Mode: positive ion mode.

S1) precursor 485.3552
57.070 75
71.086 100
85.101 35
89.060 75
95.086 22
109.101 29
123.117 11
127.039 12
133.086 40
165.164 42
Fragments with one fitting formula: 165.164 C12H21+, 123.117 C9H15+, 109.101 C8H13+, 95.086 C7H11+, 89.060 C4H9O2+, 85.101 C6H13+, 71.086 C5H11+, 57.070 C4H9+. Often a marker: 89.060 (polyethylene glycol unit); isomers are possible. Retention 20.6 min.

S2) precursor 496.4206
57.070 82 C4H9+
59.049 14 C3H7O+
71.086 94 C5H11+
85.101 69 C6H13+
87.044 10 C4H7O2+
89.060 100
99.117 19 C7H15+
103.075 10 C5H11O2+
133.086 84
177.112 18
Likely formula C26H54O7 ([M+NH4]+, ion C26H58NO7+). Likely class: Organooxygen compounds. Retention 20.9 min.
Structure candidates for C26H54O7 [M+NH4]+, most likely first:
  3,6,9,12,15,18-Hexaoxadotriacontan-1-ol, CCCCCCCCCCCCCCOCCOCCOCCOCCOCCOCCO, p=6%
  CCCCCCCCCCCCCOCCOCCOCCOCCOCCOCCOC, p=4%
  not listed, p=90%

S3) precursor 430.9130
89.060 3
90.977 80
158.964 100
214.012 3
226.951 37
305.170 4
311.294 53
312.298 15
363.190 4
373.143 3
Probably not a sample metabolite as such: salt cluster ion, C6H6O12Na7+. Retention 19.7 min.

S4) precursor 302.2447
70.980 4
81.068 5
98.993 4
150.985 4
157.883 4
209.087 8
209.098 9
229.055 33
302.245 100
Composition C18H33NNaO+; not identified further. Another ion of the same compound would help confirm this. Retention 20.9 min.

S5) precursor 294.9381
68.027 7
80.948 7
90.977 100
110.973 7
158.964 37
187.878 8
Likely inorganic or metal-containing ion. Retention 20.7 min.

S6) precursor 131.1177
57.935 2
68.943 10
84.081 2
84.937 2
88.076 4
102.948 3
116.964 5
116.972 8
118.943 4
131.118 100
Composition C6H15N2O+; not identified further. Retention 19.5 min.

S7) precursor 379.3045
57.070 14 C4H9+
71.086 15 C5H11+
85.101 15 C6H13+
89.060 100 C4H9O2+
133.086 46 C6H13O3+
142.939 18
151.096 3
177.112 5 C8H17O4+
239.148 6 C10H23O6+
311.126 50
Tentatively 2-[2-[2-[2-(2-decoxyethoxy)ethoxy]ethoxy]ethoxy]ethanol, CCCCCCCCCCOCCOCCOCCOCCOCCO or a related isomer (C20H42O6, [M+H]+). Likely class: Organooxygen compounds. Retention 19.8 min.
Structure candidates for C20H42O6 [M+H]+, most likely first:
  2-[2-[2-[2-(2-decoxyethoxy)ethoxy]ethoxy]ethoxy]ethanol, CCCCCCCCCCOCCOCCOCCOCCOCCO, p=60%
  CCCCCCC(C)CCOCCOCCOCCOCCOCCO, p=3%
  not listed, p=37%

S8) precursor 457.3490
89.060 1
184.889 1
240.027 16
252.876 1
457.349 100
Composition C24H50NaO6+; not identified further. Another ion of the same compound would help confirm this. Retention 20.8 min.

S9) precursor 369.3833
80.948 9
142.939 4
207.007 3
311.126 16
324.326 100 C21H42NO+ (loss of C2H7N)
369.383 61 C23H49N2O+ precursor
Likely formula C23H48N2O ([M+H]+, ion C23H49N2O+). Retention 19.6 min.
Structure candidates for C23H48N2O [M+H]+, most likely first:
  Stearamidopropyl dimethylamine, CCCCCCCCCCCCCCCCCC(=O)NCCCN(C)C, p=49%
  N-[3-(dimethylamino)propyl]-16-methylheptadecanamide, CC(C)CCCCCCCCCCCCCCC(=O)NCCCN(C)C, p=26%
  N-[1-(dimethylamino)propan-2-yl]octadecanamide, CCCCCCCCCCCCCCCCCC(=O)NC(C)CN(C)C, p=4%
  not listed, p=21%

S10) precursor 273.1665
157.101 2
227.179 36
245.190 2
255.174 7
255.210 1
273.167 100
Fragments with one fitting formula: 157.101 C12H13+. Tentative formulas, best first: C18H25S+ (57% of fragment height). Retention 19.6 min.

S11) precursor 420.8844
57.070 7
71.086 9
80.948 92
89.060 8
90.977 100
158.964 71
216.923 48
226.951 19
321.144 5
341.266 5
Likely inorganic or metal-containing ion. Retention 20.3 min.

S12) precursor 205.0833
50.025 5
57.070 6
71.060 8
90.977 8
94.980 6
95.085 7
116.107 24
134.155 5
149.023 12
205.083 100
Fragments with one fitting formula: 95.085 C7H11+, 71.060 C3H7N2+, 57.070 C4H9+. Retention 20.3 min.

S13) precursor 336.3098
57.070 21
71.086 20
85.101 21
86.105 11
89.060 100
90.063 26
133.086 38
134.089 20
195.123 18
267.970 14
Fragments with one fitting formula: 89.060 C4H9O2+, 85.101 C6H13+, 71.086 C5H11+, 57.070 C4H9+. Often a marker: 89.060 (polyethylene glycol unit); isomers are possible. Retention 19.8 min.

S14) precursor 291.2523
57.070 17 C4H9+
71.086 24 C5H11+
85.101 17 C6H13+
89.060 100
107.070 7 C4H11O3+
133.086 9
151.039 11
151.096 24 C6H15O4+
193.086 14
249.185 4
Tentatively 2-[2-(2-decoxyethoxy)ethoxy]ethanol, CCCCCCCCCCOCCOCCOCCO or a related isomer (C16H34O4, [M+H]+). Likely class: Organooxygen compounds. Retention 19.8 min.
Structure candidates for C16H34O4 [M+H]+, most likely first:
  2-[2-(2-decoxyethoxy)ethoxy]ethanol, CCCCCCCCCCOCCOCCOCCO, p=51%
  2-[2-(2-decan-2-yloxyethoxy)ethoxy]ethanol, CCCCCCCCC(C)OCCOCCOCCO, p=4%
  not listed, p=45%

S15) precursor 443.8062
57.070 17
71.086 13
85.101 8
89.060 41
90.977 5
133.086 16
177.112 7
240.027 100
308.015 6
Fragments with one fitting formula: 89.060 C4H9O2+, 85.101 C6H13+, 71.086 C5H11+, 57.070 C4H9+. Often a marker: 89.060 (polyethylene glycol unit); isomers are possible. Retention 20.6 min.

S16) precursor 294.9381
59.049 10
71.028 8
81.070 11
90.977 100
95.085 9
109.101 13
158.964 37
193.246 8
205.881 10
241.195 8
Fragments with one fitting formula: 81.070 C6H9+, 59.049 C3H7O+. Retention 20.0 min.

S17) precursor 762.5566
57.070 24 C4H9+
59.049 4
71.086 23 C5H11+
73.065 5 C4H9O+
85.101 25 C6H13+
87.044 13 C4H7O2+
89.060 100 C4H9O2+
99.117 4
133.086 49 C6H13O3+
177.112 8 C8H17O4+
Likely formula C37H76O14 ([M+NH4]+, ion C37H80NO14+). Likely class: Organooxygen compounds. Retention 20.1 min.
Structure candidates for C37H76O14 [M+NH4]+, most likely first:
  CCCCCCCCCCCOCCOCCOCCOCCOCCOCCOCCOCCOCCOCCOCCOCCOCCO, p=46%
  not listed, p=54%

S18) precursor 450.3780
55.054 6 C4H7+
57.070 4 C4H9+
71.086 5 C5H11+
73.065 100 C4H9O+
85.101 5 C6H13+
87.044 3
89.060 25
90.063 3
133.086 10
145.122 4 C8H17O2+
Tentative composition C24H52NO6+. This scan alone may not settle the call. Retention 19.8 min.

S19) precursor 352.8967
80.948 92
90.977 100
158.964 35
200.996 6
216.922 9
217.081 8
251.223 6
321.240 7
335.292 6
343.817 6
Likely inorganic or metal-containing ion. Retention 20.5 min.

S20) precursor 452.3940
57.070 92 C4H9+
59.049 12 C3H7O+
69.070 9 C5H9+
71.086 98 C5H11+
85.101 68 C6H13+
87.044 9 C4H7O2+
89.060 100
99.117 14 C7H15+
133.086 41
177.112 25
Tentatively CCCCCCCCCCCCCCOCCOCCOCCOCCOCCO or a related isomer (C24H50O6, [M+NH4]+). Likely class: Organooxygen compounds. Retention 20.8 min.
Structure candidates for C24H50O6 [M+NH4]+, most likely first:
  CCCCCCCCCCCCCCOCCOCCOCCOCCOCCO, p=32%
  not listed, p=68%

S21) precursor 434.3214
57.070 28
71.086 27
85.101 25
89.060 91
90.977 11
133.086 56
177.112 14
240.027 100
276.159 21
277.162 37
Fragments with one fitting formula: 89.060 C4H9O2+, 85.101 C6H13+, 71.086 C5H11+, 57.070 C4H9+. Often a marker: 89.060 (polyethylene glycol unit); isomers are possible. Retention 20.1 min.

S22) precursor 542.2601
57.070 69 C4H9+
69.070 78 C5H9+
71.086 57 C5H11+
83.086 96 C6H11+
85.101 28 C6H13+
89.060 46
97.101 100 C7H13+
111.117 68 C8H15+
125.132 29 C9H17+
133.086 19
Likely formula C27H40O6S2 ([M+NH4]+, ion C27H44NO6S2+). Another ion of the same compound would help confirm this. Retention 20.7 min.

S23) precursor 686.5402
57.070 90 C4H9+
71.086 100 C5H11+
73.065 19 C4H9O+
85.101 69 C6H13+
87.044 16 C4H7O2+
89.060 69 C4H9O2+
99.117 13 C7H15+
117.091 21 C6H13O2+
133.086 38 C6H13O3+
177.112 11 C8H17O4+
Tentatively CCCCCCCCCCCCCCCOCCOCCOCCOCCOCCOCCOCCOCCOCCOCCO or a related isomer (C35H72O11, [M+NH4]+). Likely class: Organooxygen compounds. Retention 20.9 min.
Structure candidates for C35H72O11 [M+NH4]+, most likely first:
  CCCCCCCCCCCCCCCOCCOCCOCCOCCOCCOCCOCCOCCOCCOCCO, p=40%
  not listed, p=60%

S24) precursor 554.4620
57.070 81 C4H9+
71.086 100 C5H11+
85.101 64 C6H13+
89.060 47
99.117 15 C7H15+
111.117 8 C8H15+
113.132 13 C8H17+
117.091 16 C6H13O2+
133.086 34
177.112 8
Tentatively CCCCCCCCCCCCCCCOCCOCCOCCOCCOCCOCCOCCO or a related isomer (C29H60O8, [M+NH4]+). Likely class: Organooxygen compounds. Retention 20.9 min.
Structure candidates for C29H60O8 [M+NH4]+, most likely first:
  CCCCCCCCCCCCCCCOCCOCCOCCOCCOCCOCCOCCO, p=61%
  not listed, p=39%

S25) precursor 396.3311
57.070 12 C4H9+
71.086 16 C5H11+
85.101 15 C6H13+
89.060 100 C4H9O2+
107.070 3
133.086 76 C6H13O3+
151.096 5 C6H15O4+
177.112 13 C8H17O4+
195.123 6 C8H19O5+
239.149 25 C10H23O6+
Tentatively 2-[2-[2-[2-(2-decoxyethoxy)ethoxy]ethoxy]ethoxy]ethanol, CCCCCCCCCCOCCOCCOCCOCCOCCO or a related isomer (C20H42O6, [M+NH4]+). Likely class: Organooxygen compounds. Retention 19.8 min.
Structure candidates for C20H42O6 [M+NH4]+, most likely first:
  2-[2-[2-[2-(2-decoxyethoxy)ethoxy]ethoxy]ethoxy]ethanol, CCCCCCCCCCOCCOCCOCCOCCOCCO, p=51%
  CCCCC(C)CCCCOCCOCCOCCOCCOCCO, p=6%
  CCCCCCC(C)CCOCCOCCOCCOCCOCCO, p=5%
  CC(C)CCCCCCCOCCOCCOCCOCCOCCO, p=4%
  CCCCCC(C)CCCOCCOCCOCCOCCOCCO, p=4%
  not listed, p=30%

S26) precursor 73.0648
53.002 2
53.039 3
55.054 100 C4H7+ (loss of H2O)
58.042 2
73.065 83 C4H9O+ precursor
Likely formula C4H8O ([M+H]+, ion C4H9O+). Likely class: Organooxygen compounds. Retention 20.0 min.
Structure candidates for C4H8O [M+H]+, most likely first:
  Butanone, CCC(C)=O, p=47%
  2-methylpropanal, CC(C)C=O, p=11%
  not listed, p=42%

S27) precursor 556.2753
57.070 34 C4H9+
69.070 14 C5H9+
71.086 31 C5H11+
83.086 21 C6H11+
85.101 23 C6H13+
89.060 100
97.101 27 C7H13+
111.117 17 C8H15+
133.086 46
216.923 10
Tentative composition C28H46NO6S2+. Another ion of the same compound would help confirm this. Retention 20.8 min.

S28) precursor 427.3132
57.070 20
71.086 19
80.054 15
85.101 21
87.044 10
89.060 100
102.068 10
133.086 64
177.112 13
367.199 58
Fragments with one fitting formula: 89.060 C4H9O2+, 87.044 C4H7O2+, 85.101 C6H13+, 71.086 C5H11+, 57.070 C4H9+. Often a marker: 89.060 (polyethylene glycol unit); isomers are possible. Retention 19.7 min.

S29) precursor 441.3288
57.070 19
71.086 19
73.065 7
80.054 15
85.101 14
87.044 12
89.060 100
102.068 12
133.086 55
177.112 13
Fragments with one fitting formula: 89.060 C4H9O2+, 87.044 C4H7O2+, 85.101 C6H13+, 71.086 C5H11+, 57.070 C4H9+. Often a marker: 89.060 (polyethylene glycol unit); isomers are possible. Retention 20.6 min.

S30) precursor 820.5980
57.070 24 C4H9+
71.086 24 C5H11+
73.065 11 C4H9O+
85.101 18 C6H13+
87.044 14 C4H7O2+
89.060 100 C4H9O2+
99.117 3
117.091 9 C6H13O2+
133.086 40 C6H13O3+
177.112 8 C8H17O4+
Likely formula C40H82O15 ([M+NH4]+, ion C40H86NO15+). Retention 20.6 min.
Structure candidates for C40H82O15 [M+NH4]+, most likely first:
  CCCCCCCCCCCCOCCOCCOCCOCCOCCOCCOCCOCCOCCOCCOCCOCCOCCOCCO, p=42%
  not listed, p=58%

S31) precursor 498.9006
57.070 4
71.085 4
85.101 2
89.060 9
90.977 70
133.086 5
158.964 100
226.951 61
Probably not a sample metabolite as such: salt cluster ion, C7H3O10F6Na6+. Retention 20.7 min.

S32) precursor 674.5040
57.070 22 C4H9+
59.049 5 C3H7O+
71.086 25 C5H11+
85.101 25 C6H13+
87.044 10 C4H7O2+
89.060 100 C4H9O2+
99.117 4 C7H15+
117.091 5 C6H13O2+
133.086 56 C6H13O3+
177.112 10 C8H17O4+
Tentatively CCCCCCCCCCCOCCOCCOCCOCCOCCOCCOCCOCCOCCOCCOCCO or a related isomer (C33H68O12, [M+NH4]+). Likely class: Organooxygen compounds. Retention 20.1 min.
Structure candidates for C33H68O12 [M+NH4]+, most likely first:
  CCCCCCCCCCCOCCOCCOCCOCCOCCOCCOCCOCCOCCOCCOCCO, p=66%
  not listed, p=34%

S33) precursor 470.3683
57.070 14 C4H9+
71.086 31 C5H11+
73.065 7 C4H9O+
85.101 22 C6H13+
89.060 100 C4H9O2+
117.091 5 C6H13O2+
127.148 6 C9H19+
133.086 57 C6H13O3+
171.174 4 C11H23O+
177.112 13 C8H17O4+
Tentatively CCCCCCCCCOCCOCCOCCOCCOCCOCCOCCO or a related isomer (C23H48O8, [M+NH4]+). Likely class: Organooxygen compounds. Retention 19.4 min.
Structure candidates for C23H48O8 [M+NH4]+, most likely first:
  CCCCCCCCCOCCOCCOCCOCCOCCOCCOCCO, p=41%
  CCC(C)CCCCCOCCOCCOCCOCCOCCOCCOCCO (in silico), p=3%
  CC(C)CCCCCCOCCOCCOCCOCCOCCOCCOCCO (in silico), p=3%
  not listed, p=53%

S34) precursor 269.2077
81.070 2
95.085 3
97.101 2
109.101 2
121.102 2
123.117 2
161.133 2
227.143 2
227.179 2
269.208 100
Tentative composition C14H30NaO3+. Another ion of the same compound would help confirm this. Retention 19.5 min.

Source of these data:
Instrument: Q Exactive HF
Preparation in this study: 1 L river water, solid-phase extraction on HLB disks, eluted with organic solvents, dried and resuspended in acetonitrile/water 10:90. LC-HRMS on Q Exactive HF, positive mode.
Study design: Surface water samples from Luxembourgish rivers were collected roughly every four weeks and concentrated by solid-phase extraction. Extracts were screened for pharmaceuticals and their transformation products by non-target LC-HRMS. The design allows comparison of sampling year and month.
Run details: extract: solid-phase extraction (HLB disk), acetonitrile/water 10:90; material: river surface water; method: LC-HRMS Q Exactive HF, positive mode; setting: river, Luxembourg monitoring
Study: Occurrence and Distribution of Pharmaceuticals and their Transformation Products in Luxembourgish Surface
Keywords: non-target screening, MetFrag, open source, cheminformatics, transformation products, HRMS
